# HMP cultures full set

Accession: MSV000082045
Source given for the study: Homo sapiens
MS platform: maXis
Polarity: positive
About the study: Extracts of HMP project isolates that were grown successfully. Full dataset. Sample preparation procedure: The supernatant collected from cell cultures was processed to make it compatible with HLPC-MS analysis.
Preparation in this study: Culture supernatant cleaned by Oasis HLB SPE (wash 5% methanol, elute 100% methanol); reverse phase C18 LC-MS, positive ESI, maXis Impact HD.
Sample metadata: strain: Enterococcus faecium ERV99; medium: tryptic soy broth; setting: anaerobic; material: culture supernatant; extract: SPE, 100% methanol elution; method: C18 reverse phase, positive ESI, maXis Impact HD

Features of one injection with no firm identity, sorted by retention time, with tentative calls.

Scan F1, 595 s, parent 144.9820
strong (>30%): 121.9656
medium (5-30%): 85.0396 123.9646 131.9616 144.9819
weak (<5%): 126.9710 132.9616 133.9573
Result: Reads as inorganic or metal-containing ion. Estimated probability 0.80.

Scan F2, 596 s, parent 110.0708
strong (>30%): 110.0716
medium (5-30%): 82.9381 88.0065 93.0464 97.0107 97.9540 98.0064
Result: The ion is C5H8N3+. This scan alone may not settle the call.

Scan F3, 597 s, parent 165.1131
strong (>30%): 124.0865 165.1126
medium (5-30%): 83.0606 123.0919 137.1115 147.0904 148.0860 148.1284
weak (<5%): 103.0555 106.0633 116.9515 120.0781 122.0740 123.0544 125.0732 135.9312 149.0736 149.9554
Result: The ion is C8H13N4+. This scan alone may not settle the call. Estimated probability 0.98.
Annotated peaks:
165.1126 precursor
148.0860 C8H10N3+ loss of NH3
124.0865 C6H10N3+ loss of C2H3N
123.0919 C7H11N2+ loss of CH2N2
83.0606 C4H7N2+ loss of C4H6N2

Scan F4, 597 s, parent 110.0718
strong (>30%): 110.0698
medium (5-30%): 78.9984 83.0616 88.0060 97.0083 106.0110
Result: Ion formula probably C5H8N3+. This scan alone may not settle the call.

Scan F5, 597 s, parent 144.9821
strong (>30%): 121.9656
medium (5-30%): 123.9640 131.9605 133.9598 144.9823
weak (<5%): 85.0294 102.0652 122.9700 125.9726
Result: Reads as inorganic or metal-containing ion. Estimated probability 0.80.

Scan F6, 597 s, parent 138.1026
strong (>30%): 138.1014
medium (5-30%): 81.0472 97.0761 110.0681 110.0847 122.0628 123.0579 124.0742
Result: Ion formula probably C7H12N3+.

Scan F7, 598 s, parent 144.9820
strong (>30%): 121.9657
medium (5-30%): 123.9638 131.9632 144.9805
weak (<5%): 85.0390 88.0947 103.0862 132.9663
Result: Reads as inorganic or metal-containing ion. Estimated probability 0.80.

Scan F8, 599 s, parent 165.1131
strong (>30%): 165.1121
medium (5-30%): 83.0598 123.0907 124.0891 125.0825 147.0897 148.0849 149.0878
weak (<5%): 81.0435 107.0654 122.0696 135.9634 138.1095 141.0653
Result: The ion is C8H13N4+. This scan alone may not settle the call.
